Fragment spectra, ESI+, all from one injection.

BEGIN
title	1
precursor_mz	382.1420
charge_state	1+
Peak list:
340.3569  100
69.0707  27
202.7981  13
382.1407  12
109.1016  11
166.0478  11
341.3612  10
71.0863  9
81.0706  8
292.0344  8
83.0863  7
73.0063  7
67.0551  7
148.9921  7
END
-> Fragments with one fitting formula: 109.1016 C8H13+, 83.0863 C6H11+, 81.0706 C6H9+, 71.0863 C5H11+, 69.0707 C5H9+, 67.0551 C5H7+. tR 64.9 min.

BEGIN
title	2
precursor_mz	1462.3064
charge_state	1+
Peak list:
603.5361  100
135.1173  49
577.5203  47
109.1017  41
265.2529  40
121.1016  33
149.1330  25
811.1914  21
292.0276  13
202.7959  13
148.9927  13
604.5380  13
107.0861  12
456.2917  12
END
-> Fragments with one fitting formula: 149.1330 C11H17+, 121.1016 C9H13+, 109.1017 C8H13+, 107.0861 C8H11+. tR 64.9 min.

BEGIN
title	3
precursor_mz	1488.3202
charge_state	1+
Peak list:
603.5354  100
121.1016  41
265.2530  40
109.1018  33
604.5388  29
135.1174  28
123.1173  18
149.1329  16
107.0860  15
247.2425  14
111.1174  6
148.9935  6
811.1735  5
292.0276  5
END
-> Fragments with one fitting formula: 149.1329 C11H17+, 123.1173 C9H15+, 121.1016 C9H13+, 111.1174 C8H15+, 109.1018 C8H13+, 107.0860 C8H11+. tR 64.9 min.

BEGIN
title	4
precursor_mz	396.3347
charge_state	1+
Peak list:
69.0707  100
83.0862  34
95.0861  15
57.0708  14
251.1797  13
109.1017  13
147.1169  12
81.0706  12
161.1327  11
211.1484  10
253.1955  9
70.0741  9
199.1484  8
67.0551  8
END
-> Fragments with one fitting formula: 161.1327 C12H17+, 147.1169 C11H15+, 109.1017 C8H13+, 95.0861 C7H11+, 83.0862 C6H11+, 81.0706 C6H9+, 69.0707 C5H9+, 67.0551 C5H7+, 57.0708 C4H9+. tR 65.0 min.

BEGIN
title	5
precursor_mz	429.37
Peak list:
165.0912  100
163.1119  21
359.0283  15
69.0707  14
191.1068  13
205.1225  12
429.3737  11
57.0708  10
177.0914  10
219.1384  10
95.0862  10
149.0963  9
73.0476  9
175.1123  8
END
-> Fragments with one fitting formula: 95.0862 C7H11+, 69.0707 C5H9+, 57.0708 C4H9+. tR 65.1 min.

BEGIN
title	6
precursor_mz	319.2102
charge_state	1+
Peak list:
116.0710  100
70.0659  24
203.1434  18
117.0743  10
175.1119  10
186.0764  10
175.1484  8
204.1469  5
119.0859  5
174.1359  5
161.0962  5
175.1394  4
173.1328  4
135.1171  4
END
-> Fragments with one fitting formula: 119.0859 C9H11+, 116.0710 C5H10NO2+, 70.0659 C4H8N+. Commonly read as 70.0659 (proline immonium), though other structures fit. tR 65.2 min.

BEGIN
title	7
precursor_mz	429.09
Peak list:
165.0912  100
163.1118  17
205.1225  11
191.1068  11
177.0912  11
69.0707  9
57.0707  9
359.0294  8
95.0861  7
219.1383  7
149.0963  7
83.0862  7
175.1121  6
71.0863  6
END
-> Fragments with one fitting formula: 95.0861 C7H11+, 83.0862 C6H11+, 71.0863 C5H11+, 69.0707 C5H9+, 57.0707 C4H9+. tR 65.2 min.

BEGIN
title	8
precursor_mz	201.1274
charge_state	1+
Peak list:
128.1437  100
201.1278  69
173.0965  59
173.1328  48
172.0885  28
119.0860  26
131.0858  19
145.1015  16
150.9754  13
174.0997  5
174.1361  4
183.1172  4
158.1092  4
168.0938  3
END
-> Fragments with one fitting formula: 145.1015 C11H13+, 131.0858 C10H11+, 128.1437 C8H18N+, 119.0860 C9H11+. tR 65.3 min.

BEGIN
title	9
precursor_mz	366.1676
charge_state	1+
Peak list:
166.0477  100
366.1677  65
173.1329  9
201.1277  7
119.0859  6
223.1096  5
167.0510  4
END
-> Fragments with one fitting formula: 119.0859 C9H11+. tR 65.4 min.

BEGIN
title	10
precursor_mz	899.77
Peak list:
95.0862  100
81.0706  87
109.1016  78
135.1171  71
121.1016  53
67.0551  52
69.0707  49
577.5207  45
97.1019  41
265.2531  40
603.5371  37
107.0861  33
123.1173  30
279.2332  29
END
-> Fragments with one fitting formula: 123.1173 C9H15+, 121.1016 C9H13+, 109.1016 C8H13+, 107.0861 C8H11+, 97.1019 C7H13+, 95.0862 C7H11+, 81.0706 C6H9+, 69.0707 C5H9+, 67.0551 C5H7+. tR 65.5 min.

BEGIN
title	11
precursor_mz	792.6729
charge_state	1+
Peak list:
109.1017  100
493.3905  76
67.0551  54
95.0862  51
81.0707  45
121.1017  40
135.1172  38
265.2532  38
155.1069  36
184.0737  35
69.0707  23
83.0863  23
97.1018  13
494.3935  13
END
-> Fragments with one fitting formula: 121.1017 C9H13+, 109.1017 C8H13+, 97.1018 C7H13+, 95.0862 C7H11+, 83.0863 C6H11+, 81.0707 C6H9+, 69.0707 C5H9+, 67.0551 C5H7+. tR 65.5 min.

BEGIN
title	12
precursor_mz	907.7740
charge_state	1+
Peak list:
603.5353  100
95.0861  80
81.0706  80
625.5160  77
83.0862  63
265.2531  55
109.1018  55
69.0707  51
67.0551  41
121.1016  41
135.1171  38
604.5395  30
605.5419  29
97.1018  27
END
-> Fragments with one fitting formula: 121.1016 C9H13+, 109.1018 C8H13+, 97.1018 C7H13+, 95.0861 C7H11+, 83.0862 C6H11+, 81.0706 C6H9+, 69.0707 C5H9+, 67.0551 C5H7+. tR 65.6 min.

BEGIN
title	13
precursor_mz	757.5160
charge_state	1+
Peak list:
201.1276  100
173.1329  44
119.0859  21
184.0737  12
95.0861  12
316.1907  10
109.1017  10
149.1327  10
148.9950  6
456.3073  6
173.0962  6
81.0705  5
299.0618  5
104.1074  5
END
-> Fragments with one fitting formula: 149.1327 C11H17+, 119.0859 C9H11+, 109.1017 C8H13+, 95.0861 C7H11+, 81.0705 C6H9+. tR 65.6 min.

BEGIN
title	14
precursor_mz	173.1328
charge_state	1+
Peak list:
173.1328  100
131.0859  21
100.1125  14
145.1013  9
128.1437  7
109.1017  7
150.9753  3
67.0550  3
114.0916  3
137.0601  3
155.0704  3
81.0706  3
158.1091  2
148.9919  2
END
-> Fragments with one fitting formula: 145.1013 C11H13+, 131.0859 C10H11+, 81.0706 C6H9+, 67.0550 C5H7+. tR 65.6 min.

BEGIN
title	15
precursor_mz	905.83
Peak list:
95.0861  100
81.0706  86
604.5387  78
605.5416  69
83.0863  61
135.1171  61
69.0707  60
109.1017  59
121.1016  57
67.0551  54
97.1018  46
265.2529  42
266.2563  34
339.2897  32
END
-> Fragments with one fitting formula: 121.1016 C9H13+, 109.1017 C8H13+, 97.1018 C7H13+, 95.0861 C7H11+, 83.0863 C6H11+, 81.0706 C6H9+, 69.0707 C5H9+, 67.0551 C5H7+. tR 65.8 min.

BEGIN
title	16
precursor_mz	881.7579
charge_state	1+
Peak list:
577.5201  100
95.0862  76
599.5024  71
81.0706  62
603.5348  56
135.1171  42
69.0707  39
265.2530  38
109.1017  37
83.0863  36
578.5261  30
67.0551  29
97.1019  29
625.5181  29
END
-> Fragments with one fitting formula: 109.1017 C8H13+, 97.1019 C7H13+, 95.0862 C7H11+, 83.0863 C6H11+, 81.0706 C6H9+, 69.0707 C5H9+, 67.0551 C5H7+. tR 65.8 min.

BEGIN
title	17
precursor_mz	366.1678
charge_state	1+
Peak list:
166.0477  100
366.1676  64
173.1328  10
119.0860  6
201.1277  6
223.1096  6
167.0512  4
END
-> Fragments with one fitting formula: 119.0860 C9H11+. tR 65.8 min.

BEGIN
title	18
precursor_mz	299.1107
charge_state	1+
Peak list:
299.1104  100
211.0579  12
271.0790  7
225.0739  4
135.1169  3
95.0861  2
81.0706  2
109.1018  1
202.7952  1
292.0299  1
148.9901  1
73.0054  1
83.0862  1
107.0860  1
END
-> Fragments with one fitting formula: 109.1018 C8H13+, 107.0860 C8H11+, 95.0861 C7H11+, 83.0862 C6H11+, 81.0706 C6H9+. tR 65.8 min.

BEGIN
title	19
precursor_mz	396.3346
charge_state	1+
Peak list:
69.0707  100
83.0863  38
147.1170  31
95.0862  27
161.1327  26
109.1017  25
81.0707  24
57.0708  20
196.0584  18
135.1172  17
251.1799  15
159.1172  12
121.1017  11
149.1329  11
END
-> Fragments with one fitting formula: 161.1327 C12H17+, 159.1172 C12H15+, 149.1329 C11H17+, 147.1170 C11H15+, 121.1017 C9H13+, 109.1017 C8H13+, 95.0862 C7H11+, 83.0863 C6H11+, 81.0707 C6H9+, 69.0707 C5H9+, 57.0708 C4H9+. tR 65.9 min.

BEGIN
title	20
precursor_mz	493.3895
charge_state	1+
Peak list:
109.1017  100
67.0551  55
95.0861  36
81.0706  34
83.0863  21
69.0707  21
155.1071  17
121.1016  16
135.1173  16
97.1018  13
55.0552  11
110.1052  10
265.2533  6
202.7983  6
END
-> Fragments with one fitting formula: 121.1016 C9H13+, 109.1017 C8H13+, 97.1018 C7H13+, 95.0861 C7H11+, 83.0863 C6H11+, 81.0706 C6H9+, 69.0707 C5H9+, 67.0551 C5H7+, 55.0552 C4H7+. tR 65.9 min.

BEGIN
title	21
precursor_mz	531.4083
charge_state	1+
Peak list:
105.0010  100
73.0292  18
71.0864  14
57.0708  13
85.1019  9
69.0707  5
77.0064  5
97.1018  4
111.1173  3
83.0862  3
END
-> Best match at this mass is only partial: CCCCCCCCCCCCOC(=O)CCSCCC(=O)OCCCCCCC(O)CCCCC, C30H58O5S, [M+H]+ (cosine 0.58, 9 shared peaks). Fragments with one fitting formula: 85.1019 C6H13+, 73.0292 C3H5O2+, 71.0864 C5H11+, 69.0707 C5H9+, 57.0708 C4H9+. tR 65.9 min.

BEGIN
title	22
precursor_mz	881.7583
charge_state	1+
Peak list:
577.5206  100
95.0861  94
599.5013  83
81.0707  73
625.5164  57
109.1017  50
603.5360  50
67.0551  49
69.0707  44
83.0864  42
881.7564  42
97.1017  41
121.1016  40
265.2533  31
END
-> Fragments with one fitting formula: 121.1016 C9H13+, 109.1017 C8H13+, 97.1017 C7H13+, 95.0861 C7H11+, 83.0864 C6H11+, 81.0707 C6H9+, 69.0707 C5H9+, 67.0551 C5H7+. tR 66.1 min.

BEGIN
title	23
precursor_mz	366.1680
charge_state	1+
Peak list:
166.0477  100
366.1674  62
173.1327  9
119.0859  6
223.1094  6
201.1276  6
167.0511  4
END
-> Fragments with one fitting formula: 119.0859 C9H11+. tR 66.1 min.

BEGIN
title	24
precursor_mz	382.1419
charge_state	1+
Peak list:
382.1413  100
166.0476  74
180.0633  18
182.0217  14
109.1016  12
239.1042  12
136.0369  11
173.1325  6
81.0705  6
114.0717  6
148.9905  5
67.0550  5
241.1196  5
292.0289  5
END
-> Fragments with one fitting formula: 109.1016 C8H13+, 81.0705 C6H9+, 67.0550 C5H7+. tR 66.2 min.

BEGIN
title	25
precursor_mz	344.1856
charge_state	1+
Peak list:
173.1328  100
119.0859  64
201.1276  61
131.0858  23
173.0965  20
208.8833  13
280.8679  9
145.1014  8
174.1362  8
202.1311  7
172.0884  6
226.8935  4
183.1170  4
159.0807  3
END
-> Fragments with one fitting formula: 145.1014 C11H13+, 131.0858 C10H11+, 119.0859 C9H11+. tR 66.3 min.

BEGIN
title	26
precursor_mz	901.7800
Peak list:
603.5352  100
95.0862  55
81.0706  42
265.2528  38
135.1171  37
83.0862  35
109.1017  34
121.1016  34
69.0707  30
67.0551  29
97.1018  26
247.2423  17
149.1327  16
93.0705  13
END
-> Fragments with one fitting formula: 149.1327 C11H17+, 121.1016 C9H13+, 109.1017 C8H13+, 97.1018 C7H13+, 95.0862 C7H11+, 93.0705 C7H9+, 83.0862 C6H11+, 81.0706 C6H9+, 69.0707 C5H9+, 67.0551 C5H7+. tR 66.4 min.

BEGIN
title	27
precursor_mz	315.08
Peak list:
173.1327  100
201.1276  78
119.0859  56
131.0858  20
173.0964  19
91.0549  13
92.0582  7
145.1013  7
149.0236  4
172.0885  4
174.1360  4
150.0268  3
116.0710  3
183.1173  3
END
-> Fragments with one fitting formula: 145.1013 C11H13+, 131.0858 C10H11+, 119.0859 C9H11+, 91.0549 C7H7+. tR 66.4 min.

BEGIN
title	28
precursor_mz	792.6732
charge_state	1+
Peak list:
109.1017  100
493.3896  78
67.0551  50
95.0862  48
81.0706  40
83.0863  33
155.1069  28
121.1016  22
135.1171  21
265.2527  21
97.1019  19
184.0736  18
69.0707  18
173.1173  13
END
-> Fragments with one fitting formula: 121.1016 C9H13+, 109.1017 C8H13+, 97.1019 C7H13+, 95.0862 C7H11+, 83.0863 C6H11+, 81.0706 C6H9+, 69.0707 C5H9+, 67.0551 C5H7+. tR 66.4 min.

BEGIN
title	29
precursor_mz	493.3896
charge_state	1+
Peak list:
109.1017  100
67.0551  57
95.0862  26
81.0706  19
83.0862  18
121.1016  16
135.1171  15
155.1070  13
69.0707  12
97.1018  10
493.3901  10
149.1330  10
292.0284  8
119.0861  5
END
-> Fragments with one fitting formula: 149.1330 C11H17+, 121.1016 C9H13+, 119.0861 C9H11+, 109.1017 C8H13+, 97.1018 C7H13+, 95.0862 C7H11+, 83.0862 C6H11+, 81.0706 C6H9+, 69.0707 C5H9+, 67.0551 C5H7+. tR 66.4 min.

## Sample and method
Source: Aspergillus aculeatus
Acquired on: Q Exactive
Study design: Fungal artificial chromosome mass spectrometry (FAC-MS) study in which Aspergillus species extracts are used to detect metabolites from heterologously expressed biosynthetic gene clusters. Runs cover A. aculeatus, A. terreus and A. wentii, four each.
Project: FAC-MS A terreus
MassIVE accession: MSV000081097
